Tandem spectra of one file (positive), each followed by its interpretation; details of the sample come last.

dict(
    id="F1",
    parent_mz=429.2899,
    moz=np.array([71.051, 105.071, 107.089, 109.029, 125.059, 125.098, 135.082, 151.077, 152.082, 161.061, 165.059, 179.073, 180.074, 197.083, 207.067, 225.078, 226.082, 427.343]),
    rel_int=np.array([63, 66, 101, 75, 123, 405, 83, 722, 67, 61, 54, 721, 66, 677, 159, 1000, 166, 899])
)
C23H41O7+; most likely C23H40O7 as [M+H]+. No structure assigned. A better scan would help confirm this. (p = 0.74). Elutes at 7.9 min.
Fragment ions: 225.078 C11H13O5+; 207.067 C11H11O4+; 197.083 C10H13O4+; 161.061 C10H9O2+; 151.077 C9H11O2+; 135.082 C9H11O+; 125.098 C8H13O+; 125.059 C7H9O2+; 109.029 C6H5O2+; 105.071 C8H9+; 71.051 C4H7O+

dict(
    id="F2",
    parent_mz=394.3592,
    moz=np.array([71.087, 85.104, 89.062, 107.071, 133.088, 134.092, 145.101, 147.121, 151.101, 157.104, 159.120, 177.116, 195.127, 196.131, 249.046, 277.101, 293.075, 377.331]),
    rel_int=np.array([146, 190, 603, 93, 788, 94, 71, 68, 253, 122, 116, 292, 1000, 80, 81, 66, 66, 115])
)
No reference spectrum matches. Formula: undetermined. Mass differences fit NH3 to 377.331. Small ions: 89.062 C4H9O2+, 71.087 C5H11+. Elutes at 7.5 min.

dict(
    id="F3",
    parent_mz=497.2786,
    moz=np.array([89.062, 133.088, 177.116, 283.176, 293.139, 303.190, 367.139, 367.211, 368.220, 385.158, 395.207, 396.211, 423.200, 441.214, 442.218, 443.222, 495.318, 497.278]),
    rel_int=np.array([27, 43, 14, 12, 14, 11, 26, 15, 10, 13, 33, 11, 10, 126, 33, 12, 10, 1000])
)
Ion formula probably C24H42NaO9+. A better scan would help confirm this. (p = 0.69). Elutes at 7.7 min.
Fragment ions: 497.278 C24H42NaO9+ (precursor); 441.214 C20H34NaO9+ loss of C4H8; 423.200 C20H32NaO8+ loss of C4H10O; 367.139 C16H24NaO8+; 293.139 C14H22NaO5+; 283.176 C12H27O7+; 133.088 C6H13O3+

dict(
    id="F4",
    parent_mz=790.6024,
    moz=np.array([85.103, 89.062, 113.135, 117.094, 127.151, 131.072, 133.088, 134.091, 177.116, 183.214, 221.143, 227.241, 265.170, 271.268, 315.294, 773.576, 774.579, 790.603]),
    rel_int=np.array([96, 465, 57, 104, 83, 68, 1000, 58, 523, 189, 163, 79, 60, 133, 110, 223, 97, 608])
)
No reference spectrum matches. Formula: undetermined. Mass differences fit NH3 to 773.576. Small ions: 113.135 C8H17+, 85.103 C6H13+. Elutes at 7.4 min.

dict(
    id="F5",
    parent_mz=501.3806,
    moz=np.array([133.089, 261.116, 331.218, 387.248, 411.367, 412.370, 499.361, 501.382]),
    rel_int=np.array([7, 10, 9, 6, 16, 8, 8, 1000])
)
Ion formula probably C26H54NaO7+. Another ion of the same compound would help confirm this. Elutes at 8.0 min.

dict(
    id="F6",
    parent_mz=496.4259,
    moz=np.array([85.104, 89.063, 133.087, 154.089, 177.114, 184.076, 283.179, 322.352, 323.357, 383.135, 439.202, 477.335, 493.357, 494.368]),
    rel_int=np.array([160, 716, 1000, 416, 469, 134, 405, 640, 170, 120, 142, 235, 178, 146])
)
Ion formula probably C26H58NO7+. A better scan would help confirm this. Elutes at 7.9 min.

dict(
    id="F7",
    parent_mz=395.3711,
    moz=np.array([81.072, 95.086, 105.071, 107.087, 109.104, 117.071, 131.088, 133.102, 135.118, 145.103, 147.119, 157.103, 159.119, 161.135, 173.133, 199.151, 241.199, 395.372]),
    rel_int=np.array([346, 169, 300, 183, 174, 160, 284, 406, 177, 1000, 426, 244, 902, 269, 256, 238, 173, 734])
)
C29H47+; most likely C29H50O2 as [M+H-2H2O]+. No structure assigned. Likely class: Steroids and steroid derivatives. (p = 0.89). Elutes at 7.8 min.
Fragment ions: 395.372 C29H47+ (precursor); 199.151 C15H19+; 173.133 C13H17+; 159.119 C12H15+; 157.103 C12H13+; 147.119 C11H15+; 145.103 C11H13+; 135.118 C10H15+; 133.102 C10H13+; 117.071 C9H9+; 107.087 C8H11+; 105.071 C8H9+; 95.086 C7H11+; 81.072 C6H9+

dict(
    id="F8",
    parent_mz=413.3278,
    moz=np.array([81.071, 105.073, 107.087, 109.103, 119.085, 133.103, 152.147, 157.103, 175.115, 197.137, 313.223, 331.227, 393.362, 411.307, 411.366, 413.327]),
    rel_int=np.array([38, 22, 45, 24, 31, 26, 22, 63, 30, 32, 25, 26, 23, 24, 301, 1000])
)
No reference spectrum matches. Formula: undetermined. Small ions: 109.103 C8H13+, 107.087 C8H11+, 81.071 C6H9+. Elutes at 8.0 min.

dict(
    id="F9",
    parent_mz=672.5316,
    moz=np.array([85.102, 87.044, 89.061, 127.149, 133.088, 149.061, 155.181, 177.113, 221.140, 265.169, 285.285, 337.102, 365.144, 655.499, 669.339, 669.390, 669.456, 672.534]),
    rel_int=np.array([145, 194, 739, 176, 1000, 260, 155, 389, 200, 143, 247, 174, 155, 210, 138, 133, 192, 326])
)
Ion formula probably C34H74NO11+. Likely class: Organooxygen compounds. A better scan would help confirm this. (p = 0.84). Elutes at 8.0 min.
Fragment ions: 672.534 C34H74NO11+ (precursor); 655.499 C34H71O11+ loss of NH3; 221.140 C10H21O5+; 177.113 C8H17O4+; 155.181 C11H23+; 149.061 C9H9O2+; 127.149 C9H19+; 89.061 C4H9O2+; 87.044 C4H7O2+; 85.102 C6H13+

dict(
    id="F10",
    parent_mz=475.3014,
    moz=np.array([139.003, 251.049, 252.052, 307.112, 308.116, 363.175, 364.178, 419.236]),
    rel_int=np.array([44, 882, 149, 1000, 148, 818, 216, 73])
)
C28H44O4P+; most likely C28H43O4P as [M+H]+. No structure assigned. Likely class: Organic phosphoric acids and derivatives. (p = 0.90). Elutes at 8.1 min.
Candidates for C28H43O4P [M+H]+, with the chance of each: bis(2,4-ditert-butylphenyl) hydrogen phosphate, CC(C)(C)c1ccc(OP(=O)(O)Oc2ccc(C(C)(C)C)cc2C(C)(C)C)c(C(C)(C)C)c1: 30%; bis(2,6-ditert-butylphenyl) hydrogen phosphate, CC(C)(C)c1cccc(C(C)(C)C)c1OP(=O)(O)Oc1c(C(C)(C)C)cccc1C(C)(C)C: 7%; CC(C)(C)CC(C)(C)c1ccc(OP(=O)(O)Oc2ccc(C(C)(C)CC(C)(C)C)cc2)cc1: 4%; bis(3,5-ditert-butylphenyl) hydrogen phosphate, CC(C)(C)c1cc(OP(=O)(O)Oc2cc(C(C)(C)C)cc(C(C)(C)C)c2)cc(C(C)(C)C)c1: 3%; other: 56%
Fragment ions: 419.236 C24H36O4P+ loss of C4H8; 363.175 C20H28O4P+; 307.112 C16H20O4P+

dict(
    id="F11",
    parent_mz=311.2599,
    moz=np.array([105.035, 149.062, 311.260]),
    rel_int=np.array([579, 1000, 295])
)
Ion formula probably C19H35O3+. Another ion of the same compound would help confirm this. Some main peaks are unassigned, so the spectrum may be mixed. Elutes at 7.7 min.

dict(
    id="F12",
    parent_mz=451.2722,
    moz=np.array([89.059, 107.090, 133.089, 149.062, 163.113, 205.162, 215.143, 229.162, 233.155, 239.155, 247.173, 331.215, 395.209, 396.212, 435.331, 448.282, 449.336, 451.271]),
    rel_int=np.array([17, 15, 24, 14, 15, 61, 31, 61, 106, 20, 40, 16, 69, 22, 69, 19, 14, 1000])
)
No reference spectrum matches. Formula: undetermined. Mass differences fit C4H8 to 395.209. Small ions: 89.059 C4H9O2+. Elutes at 7.8 min.

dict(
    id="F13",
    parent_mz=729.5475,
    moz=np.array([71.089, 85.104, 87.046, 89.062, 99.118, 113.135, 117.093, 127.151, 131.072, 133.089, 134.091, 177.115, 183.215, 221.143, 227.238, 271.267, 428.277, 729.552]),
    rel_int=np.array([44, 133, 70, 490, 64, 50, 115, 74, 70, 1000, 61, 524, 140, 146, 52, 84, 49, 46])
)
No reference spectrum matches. Formula: undetermined. Small ions: 117.093 C6H13O2+, 113.135 C8H17+, 99.118 C7H15+, 89.062 C4H9O2+. Elutes at 7.4 min.

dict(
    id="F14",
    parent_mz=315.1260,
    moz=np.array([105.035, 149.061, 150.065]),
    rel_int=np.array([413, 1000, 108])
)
Likely Diethylene glycol dibenzoate, O=C(OCCOCCOC(=O)c1ccccc1)c1ccccc1 or a close isomer (C18H18O5, [M+H]+). (p = 0.89). Elutes at 8.0 min.
Candidates for C18H18O5 [M+H]+, with the chance of each: Diethylene glycol dibenzoate, O=C(OCCOCCOC(=O)c1ccccc1)c1ccccc1: 45%; other: 55%
Fragment ions: 149.061 C9H9O2+; 105.035 C7H5O+

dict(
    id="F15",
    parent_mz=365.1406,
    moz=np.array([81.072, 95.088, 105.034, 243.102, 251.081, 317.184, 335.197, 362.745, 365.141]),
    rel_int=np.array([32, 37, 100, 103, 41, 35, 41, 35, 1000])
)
Ion formula probably C20H22NaO5+. A better scan would help confirm this. (p = 0.63). Elutes at 7.7 min.
Fragment ions: 365.141 C20H22NaO5+ (precursor); 105.034 C7H5O+; 81.072 C6H9+

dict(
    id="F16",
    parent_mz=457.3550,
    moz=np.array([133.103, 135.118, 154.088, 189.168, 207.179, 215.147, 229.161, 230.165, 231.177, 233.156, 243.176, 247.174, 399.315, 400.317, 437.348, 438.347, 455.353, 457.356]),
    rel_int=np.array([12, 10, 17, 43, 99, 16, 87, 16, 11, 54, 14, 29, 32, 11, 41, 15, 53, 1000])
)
Ion formula probably C24H50NaO6+. Another ion of the same compound would help confirm this. Elutes at 7.6 min.

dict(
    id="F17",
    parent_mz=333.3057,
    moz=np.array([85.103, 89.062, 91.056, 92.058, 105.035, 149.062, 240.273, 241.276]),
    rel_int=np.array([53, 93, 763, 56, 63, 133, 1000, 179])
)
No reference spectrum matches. Formula: undetermined. Small ions: 89.062 C4H9O2+, 85.103 C6H13+. Elutes at 7.5 min.

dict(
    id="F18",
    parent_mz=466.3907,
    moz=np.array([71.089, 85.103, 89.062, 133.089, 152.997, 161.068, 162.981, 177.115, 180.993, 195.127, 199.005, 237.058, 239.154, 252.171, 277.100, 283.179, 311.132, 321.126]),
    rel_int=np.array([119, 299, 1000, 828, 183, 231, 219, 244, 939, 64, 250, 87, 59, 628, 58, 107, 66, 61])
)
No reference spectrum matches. Formula: undetermined. Small ions: 89.062 C4H9O2+, 85.103 C6H13+. Elutes at 7.5 min.

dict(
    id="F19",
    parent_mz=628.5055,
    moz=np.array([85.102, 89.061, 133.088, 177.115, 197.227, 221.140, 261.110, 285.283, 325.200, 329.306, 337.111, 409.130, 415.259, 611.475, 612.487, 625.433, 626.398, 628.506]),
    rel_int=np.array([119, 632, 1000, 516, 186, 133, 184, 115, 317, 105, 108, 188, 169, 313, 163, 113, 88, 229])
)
Ion formula probably C32H70NO10+. A better scan would help confirm this. (p = 0.67). Elutes at 7.8 min.
Fragment ions: 628.506 C32H70NO10+ (precursor); 611.475 C32H67O10+ loss of NH3; 415.259 C18H39O10+; 329.306 C20H41O3+; 325.200 C18H29O5+; 221.140 C10H21O5+; 197.227 C14H29+; 133.088 C6H13O3+; 89.061 C4H9O2+; 85.102 C6H13+

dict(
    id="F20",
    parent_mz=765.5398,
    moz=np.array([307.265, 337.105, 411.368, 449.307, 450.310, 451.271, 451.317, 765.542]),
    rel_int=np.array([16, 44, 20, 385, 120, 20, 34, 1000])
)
Ion formula probably C42H79NaO8P+. Another ion of the same compound would help confirm this. (p = 0.78). Elutes at 8.0 min.
Fragment ions: 765.542 C42H79NaO8P+ (precursor); 451.317 C23H48O6P+

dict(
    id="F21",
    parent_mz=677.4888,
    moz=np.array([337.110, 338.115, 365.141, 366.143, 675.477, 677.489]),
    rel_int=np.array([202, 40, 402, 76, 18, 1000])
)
Ion formula probably C34H70NaO11+. Another ion of the same compound would help confirm this. Elutes at 7.7 min.

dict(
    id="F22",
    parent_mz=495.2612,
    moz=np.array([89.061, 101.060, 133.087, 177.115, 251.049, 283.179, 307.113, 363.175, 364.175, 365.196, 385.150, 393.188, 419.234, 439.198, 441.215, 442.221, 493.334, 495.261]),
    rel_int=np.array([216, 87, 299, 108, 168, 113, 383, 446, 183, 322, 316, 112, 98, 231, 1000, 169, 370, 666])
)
Ion formula probably C30H40O4P+. A better scan would help confirm this. Elutes at 8.1 min.

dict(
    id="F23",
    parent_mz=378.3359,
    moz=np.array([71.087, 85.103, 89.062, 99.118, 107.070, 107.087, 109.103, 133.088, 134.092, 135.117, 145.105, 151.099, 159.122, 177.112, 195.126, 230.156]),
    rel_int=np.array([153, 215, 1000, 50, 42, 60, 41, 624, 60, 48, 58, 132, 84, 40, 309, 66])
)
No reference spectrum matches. Formula: undetermined. Small ions: 107.087 C8H11+, 85.103 C6H13+, 71.087 C5H11+. Elutes at 7.5 min.

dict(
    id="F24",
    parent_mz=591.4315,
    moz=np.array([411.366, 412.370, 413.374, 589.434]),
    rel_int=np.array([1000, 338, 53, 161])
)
C35H59O7+; most likely C35H58O7 as [M+H]+. No structure assigned. A better scan would help confirm this. (p = 0.83). Elutes at 8.0 min.
Candidates for C35H58O7 [M+H]+, with the chance of each: CCC(CCC(C)C1CCC2C3C(=O)C=C4CC(OC5OC(CO)C(O)C(O)C5O)CCC4(C)C3CCC12C)C(C)C: 38%; other: 62%
Fragment ions: 411.366 C29H47O+

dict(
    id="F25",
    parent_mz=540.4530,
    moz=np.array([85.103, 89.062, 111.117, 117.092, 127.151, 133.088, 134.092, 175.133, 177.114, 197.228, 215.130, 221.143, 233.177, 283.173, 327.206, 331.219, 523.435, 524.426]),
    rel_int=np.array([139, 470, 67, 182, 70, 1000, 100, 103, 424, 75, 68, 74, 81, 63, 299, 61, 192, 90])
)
Ion formula probably C28H62NO8+. A better scan would help confirm this. (p = 0.74). Elutes at 7.9 min.
Fragment ions: 197.228 C14H29+; 175.133 C9H19O3+; 117.092 C6H13O2+; 111.117 C8H15+; 85.103 C6H13+

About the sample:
Source: Homo sapiens
Instrument: maXis
Preparation in this study: Samples extracted with ethanol; C18 reversed-phase UPLC on a Bruker maXis Impact QTOF, positive polarity LC-MS/MS.
Method: C18 RP-UPLC maXis Impact positive mode
Material: feces
Clinical group: healthy late preterm infant
Tags: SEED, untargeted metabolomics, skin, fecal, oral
